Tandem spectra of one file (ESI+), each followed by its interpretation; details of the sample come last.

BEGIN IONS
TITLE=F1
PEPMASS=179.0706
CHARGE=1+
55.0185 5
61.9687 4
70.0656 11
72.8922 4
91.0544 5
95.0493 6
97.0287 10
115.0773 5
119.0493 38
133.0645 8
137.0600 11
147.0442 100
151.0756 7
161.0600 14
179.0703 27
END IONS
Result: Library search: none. No formula scored well. Mass differences fit H2O to 161.0600, CH4O to 147.0442, C2H2O to 137.0600, C2H4O2 to 119.0493. Low-mass fragments fit 151.0756 C9H11O2+, 137.0600 C8H9O2+, 97.0287 C5H5O2+, 95.0493 C6H7O+, 70.0656 C4H8N+. Observed at 25 s.

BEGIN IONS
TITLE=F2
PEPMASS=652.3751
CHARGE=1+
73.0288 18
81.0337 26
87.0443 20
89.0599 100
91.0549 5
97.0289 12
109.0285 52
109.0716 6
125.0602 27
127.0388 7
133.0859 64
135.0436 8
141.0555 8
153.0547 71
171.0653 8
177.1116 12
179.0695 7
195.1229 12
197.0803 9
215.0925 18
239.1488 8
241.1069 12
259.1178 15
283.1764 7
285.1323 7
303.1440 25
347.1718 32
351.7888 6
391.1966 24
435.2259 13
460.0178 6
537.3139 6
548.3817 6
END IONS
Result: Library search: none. No formula scored well. Low-mass fragments fit 171.0653 C8H11O4+, 153.0547 C8H9O3+, 133.0859 C6H13O3+, 127.0388 C6H7O3+, 125.0602 C7H9O2+, 109.0285 C6H5O2+, 97.0289 C5H5O2+, 89.0599 C4H9O2+, 87.0443 C4H7O2+, 81.0337 C5H5O+, 73.0288 C3H5O2+. Observed at 152 s.

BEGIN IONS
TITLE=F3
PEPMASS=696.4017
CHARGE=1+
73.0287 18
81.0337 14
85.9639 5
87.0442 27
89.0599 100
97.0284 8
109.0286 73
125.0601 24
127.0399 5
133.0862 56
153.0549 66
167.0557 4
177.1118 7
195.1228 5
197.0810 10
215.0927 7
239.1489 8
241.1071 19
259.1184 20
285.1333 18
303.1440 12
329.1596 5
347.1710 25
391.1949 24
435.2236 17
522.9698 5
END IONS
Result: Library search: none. No formula scored well. Low-mass fragments fit 153.0549 C8H9O3+, 133.0862 C6H13O3+, 125.0601 C7H9O2+, 109.0286 C6H5O2+, 97.0284 C5H5O2+, 89.0599 C4H9O2+, 87.0442 C4H7O2+, 81.0337 C5H5O+, 73.0287 C3H5O2+. Observed at 157 s.

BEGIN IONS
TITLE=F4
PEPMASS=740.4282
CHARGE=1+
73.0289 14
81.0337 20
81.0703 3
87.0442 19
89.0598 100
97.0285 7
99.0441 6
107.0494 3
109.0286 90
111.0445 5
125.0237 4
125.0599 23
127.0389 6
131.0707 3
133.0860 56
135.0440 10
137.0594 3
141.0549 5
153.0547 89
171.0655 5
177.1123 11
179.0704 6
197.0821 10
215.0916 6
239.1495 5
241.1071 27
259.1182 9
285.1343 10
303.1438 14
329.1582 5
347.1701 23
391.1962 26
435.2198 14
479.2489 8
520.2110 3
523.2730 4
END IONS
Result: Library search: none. No formula scored well. Low-mass fragments fit 171.0655 C8H11O4+, 153.0547 C8H9O3+, 133.0860 C6H13O3+, 127.0389 C6H7O3+, 125.0599 C7H9O2+, 111.0445 C6H7O2+, 109.0286 C6H5O2+, 99.0441 C5H7O2+, 97.0285 C5H5O2+, 89.0598 C4H9O2+, 87.0442 C4H7O2+, 81.0337 C5H5O+, 73.0289 C3H5O2+. Observed at 160 s.

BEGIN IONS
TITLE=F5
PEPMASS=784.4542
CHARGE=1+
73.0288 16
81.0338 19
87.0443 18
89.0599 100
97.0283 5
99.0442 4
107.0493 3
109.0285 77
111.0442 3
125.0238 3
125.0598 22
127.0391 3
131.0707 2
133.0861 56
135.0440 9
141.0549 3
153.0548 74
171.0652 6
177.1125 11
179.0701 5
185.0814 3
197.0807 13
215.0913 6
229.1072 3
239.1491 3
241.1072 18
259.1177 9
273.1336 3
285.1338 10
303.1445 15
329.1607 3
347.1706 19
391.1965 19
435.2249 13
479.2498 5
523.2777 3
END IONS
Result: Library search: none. No formula scored well. Low-mass fragments fit 171.0652 C8H11O4+, 153.0548 C8H9O3+, 133.0861 C6H13O3+, 125.0598 C7H9O2+, 109.0285 C6H5O2+, 89.0599 C4H9O2+, 87.0443 C4H7O2+, 81.0338 C5H5O+, 73.0288 C3H5O2+. Observed at 162 s.

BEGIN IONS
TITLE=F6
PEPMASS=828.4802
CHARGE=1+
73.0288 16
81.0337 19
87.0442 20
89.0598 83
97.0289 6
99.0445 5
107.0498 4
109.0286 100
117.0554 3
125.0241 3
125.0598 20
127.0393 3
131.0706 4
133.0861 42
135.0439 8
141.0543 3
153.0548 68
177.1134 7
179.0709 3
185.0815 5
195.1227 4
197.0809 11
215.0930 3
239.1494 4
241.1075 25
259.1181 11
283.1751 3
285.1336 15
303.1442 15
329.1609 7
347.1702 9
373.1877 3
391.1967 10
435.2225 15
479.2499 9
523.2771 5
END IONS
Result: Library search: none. No formula scored well. Low-mass fragments fit 153.0548 C8H9O3+, 133.0861 C6H13O3+, 125.0598 C7H9O2+, 109.0286 C6H5O2+, 99.0445 C5H7O2+, 97.0289 C5H5O2+, 89.0598 C4H9O2+, 87.0442 C4H7O2+, 81.0337 C5H5O+, 73.0288 C3H5O2+. Observed at 166 s.

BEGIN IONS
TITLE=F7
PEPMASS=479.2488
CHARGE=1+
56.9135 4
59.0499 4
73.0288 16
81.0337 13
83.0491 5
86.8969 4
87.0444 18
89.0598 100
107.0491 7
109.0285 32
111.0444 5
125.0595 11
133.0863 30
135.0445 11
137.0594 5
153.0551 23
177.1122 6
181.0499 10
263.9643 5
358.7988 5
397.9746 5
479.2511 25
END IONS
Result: Ion C22H39O11+, likely [M+H]+ of C22H38O11; structure open. Observed at 168 s.
Peak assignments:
  59.0499: C3H7O+
  73.0288: C3H5O2+
  81.0337: C5H5O+
  83.0491: C5H7O+
  87.0444: C4H7O2+
  89.0598: C4H9O2+
  107.0491: C7H7O+
  109.0285: C6H5O2+
  111.0444: C6H7O2+
  125.0595: C7H9O2+
  133.0863: C6H13O3+
  135.0445: C8H7O2+
  137.0594: C8H9O2+
  153.0551: C8H9O3+
  177.1122: C8H17O4+
  181.0499: C9H9O4+
  479.2511: precursor

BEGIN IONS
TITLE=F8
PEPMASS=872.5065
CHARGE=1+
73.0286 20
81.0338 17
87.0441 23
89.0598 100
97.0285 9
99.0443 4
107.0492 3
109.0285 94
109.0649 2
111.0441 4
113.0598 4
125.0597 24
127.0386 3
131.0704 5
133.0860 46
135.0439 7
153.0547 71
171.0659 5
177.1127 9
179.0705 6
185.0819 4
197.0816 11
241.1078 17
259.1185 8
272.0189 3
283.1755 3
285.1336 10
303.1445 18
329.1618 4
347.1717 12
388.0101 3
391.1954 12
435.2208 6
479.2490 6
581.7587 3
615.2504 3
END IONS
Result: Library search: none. No formula scored well. Low-mass fragments fit 171.0659 C8H11O4+, 153.0547 C8H9O3+, 133.0860 C6H13O3+, 125.0597 C7H9O2+, 109.0285 C6H5O2+, 97.0285 C5H5O2+, 89.0598 C4H9O2+, 87.0441 C4H7O2+, 81.0338 C5H5O+, 73.0286 C3H5O2+. Observed at 169 s.

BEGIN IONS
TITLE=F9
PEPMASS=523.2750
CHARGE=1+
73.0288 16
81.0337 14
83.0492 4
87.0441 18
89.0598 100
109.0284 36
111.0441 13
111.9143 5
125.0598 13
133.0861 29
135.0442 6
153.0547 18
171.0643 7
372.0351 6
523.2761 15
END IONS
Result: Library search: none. Candidate ion formulas, none certain: C24H43O12+ 0.87. If right, neutral C24H42O12, [M+H]+. If C24H43O12+: peaks explained: 153.0547 C8H9O3+, 135.0442 C8H7O2+, 133.0861 C6H13O3+, 125.0598 C7H9O2+, 111.0441 C6H7O2+, 109.0284 C6H5O2+, 89.0598 C4H9O2+, 87.0441 C4H7O2+, 83.0492 C5H7O+, 81.0337 C5H5O+, 73.0288 C3H5O2+. Observed at 170 s.

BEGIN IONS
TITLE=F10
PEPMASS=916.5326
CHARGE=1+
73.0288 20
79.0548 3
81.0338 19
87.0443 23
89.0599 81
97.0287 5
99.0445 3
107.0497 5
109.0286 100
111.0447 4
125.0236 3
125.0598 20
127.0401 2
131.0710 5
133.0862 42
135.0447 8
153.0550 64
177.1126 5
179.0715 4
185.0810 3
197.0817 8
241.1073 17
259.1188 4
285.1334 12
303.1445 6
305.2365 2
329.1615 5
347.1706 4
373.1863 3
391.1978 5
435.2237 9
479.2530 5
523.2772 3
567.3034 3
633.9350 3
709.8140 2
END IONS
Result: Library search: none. No formula scored well. Low-mass fragments fit 153.0550 C8H9O3+, 133.0862 C6H13O3+, 125.0598 C7H9O2+, 109.0286 C6H5O2+, 107.0497 C7H7O+, 97.0287 C5H5O2+, 89.0599 C4H9O2+, 87.0443 C4H7O2+, 81.0338 C5H5O+, 73.0288 C3H5O2+. Observed at 171 s.

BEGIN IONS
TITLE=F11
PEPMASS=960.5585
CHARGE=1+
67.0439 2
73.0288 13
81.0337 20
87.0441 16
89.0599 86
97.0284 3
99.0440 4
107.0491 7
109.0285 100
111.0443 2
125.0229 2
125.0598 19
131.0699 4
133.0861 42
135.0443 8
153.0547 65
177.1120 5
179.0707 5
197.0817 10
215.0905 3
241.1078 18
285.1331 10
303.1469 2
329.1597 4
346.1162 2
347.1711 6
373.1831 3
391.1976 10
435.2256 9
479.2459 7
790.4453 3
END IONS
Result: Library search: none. No formula scored well. Low-mass fragments fit 153.0547 C8H9O3+, 133.0861 C6H13O3+, 125.0598 C7H9O2+, 109.0285 C6H5O2+, 107.0491 C7H7O+, 89.0599 C4H9O2+, 87.0441 C4H7O2+, 81.0337 C5H5O+, 73.0288 C3H5O2+. Observed at 174 s.

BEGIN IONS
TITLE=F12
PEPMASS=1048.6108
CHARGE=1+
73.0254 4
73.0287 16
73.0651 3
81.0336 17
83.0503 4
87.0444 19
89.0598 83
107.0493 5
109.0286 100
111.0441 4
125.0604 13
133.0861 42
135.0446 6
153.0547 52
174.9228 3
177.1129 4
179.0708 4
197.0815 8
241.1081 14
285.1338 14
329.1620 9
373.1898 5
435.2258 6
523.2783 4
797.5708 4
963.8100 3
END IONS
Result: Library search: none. No formula scored well. Low-mass fragments fit 153.0547 C8H9O3+, 133.0861 C6H13O3+, 109.0286 C6H5O2+, 89.0598 C4H9O2+, 87.0444 C4H7O2+, 81.0336 C5H5O+, 73.0287 C3H5O2+. Observed at 178 s.

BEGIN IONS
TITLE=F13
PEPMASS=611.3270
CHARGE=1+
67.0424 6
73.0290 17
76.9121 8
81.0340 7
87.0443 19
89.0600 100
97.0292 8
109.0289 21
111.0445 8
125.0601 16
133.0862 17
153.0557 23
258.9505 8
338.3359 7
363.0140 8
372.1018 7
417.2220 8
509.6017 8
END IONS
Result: Ion C26H52NaO14+, likely [M+Na]+ of C26H52O14; structure open. Another ion of the same compound would help confirm this. Observed at 179 s.
Peak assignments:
  73.0290: C3H5O2+
  81.0340: C5H5O+
  87.0443: C4H7O2+
  89.0600: C4H9O2+
  97.0292: C5H5O2+
  109.0289: C6H5O2+
  111.0445: C6H7O2+
  125.0601: C7H9O2+
  133.0862: C6H13O3+
  153.0557: C8H9O3+

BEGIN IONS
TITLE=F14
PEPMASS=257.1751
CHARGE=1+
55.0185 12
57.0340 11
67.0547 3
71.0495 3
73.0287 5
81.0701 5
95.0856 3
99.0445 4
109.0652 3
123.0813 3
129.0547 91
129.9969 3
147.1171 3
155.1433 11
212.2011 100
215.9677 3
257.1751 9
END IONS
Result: Tentative composition C14H25O4+. Another ion of the same compound would help confirm this. Observed at 225 s.
Peak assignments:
  55.0185: C3H3O+
  57.0340: C3H5O+
  73.0287: C3H5O2+
  81.0701: C6H9+
  99.0445: C5H7O2+
  129.0547: C6H9O3+
  155.1433: C10H19O+
  257.1751: precursor

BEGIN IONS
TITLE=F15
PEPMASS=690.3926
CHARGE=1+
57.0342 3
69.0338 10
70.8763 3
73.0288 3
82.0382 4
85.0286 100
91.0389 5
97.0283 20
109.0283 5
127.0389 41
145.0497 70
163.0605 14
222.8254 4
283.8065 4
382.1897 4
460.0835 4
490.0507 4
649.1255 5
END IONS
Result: Tentatively CCCCCCCCCCCCOC1OC(CO)C(OC2OC(CO)C(OC3OC(CO)C(O)C(O)C3O)C(O)C2O)C(O)C1O or a related isomer (C30H56O16, [M+NH4]+). Observed at 244 s.
Peak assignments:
  69.0338: C4H5O+
  85.0286: C4H5O2+
  91.0389: C3H7O3+
  97.0283: C5H5O2+
  109.0283: C6H5O2+
  127.0389: C6H7O3+
  145.0497: C6H9O4+
  163.0605: C6H11O5+
Structure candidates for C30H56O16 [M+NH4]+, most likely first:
  CCCCCCCCCCCCOC1OC(CO)C(OC2OC(CO)C(OC3OC(CO)C(O)C(O)C3O)C(O)C2O)C(O)C1O 19%
  CCCCCCCCCCCCOC1OC(CO)C(O)C(OC2OC(CO)C(O)C(OC3OC(CO)C(O)C(O)C3O)C2O)C1O 6%
  other 75%

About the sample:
Sample origin: Homo sapiens
Mass spectrometer: Q Exactive
Study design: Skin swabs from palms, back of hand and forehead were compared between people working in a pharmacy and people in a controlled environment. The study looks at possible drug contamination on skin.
Material: skin swab
Study: Pharm vs Control Skin study
MassIVE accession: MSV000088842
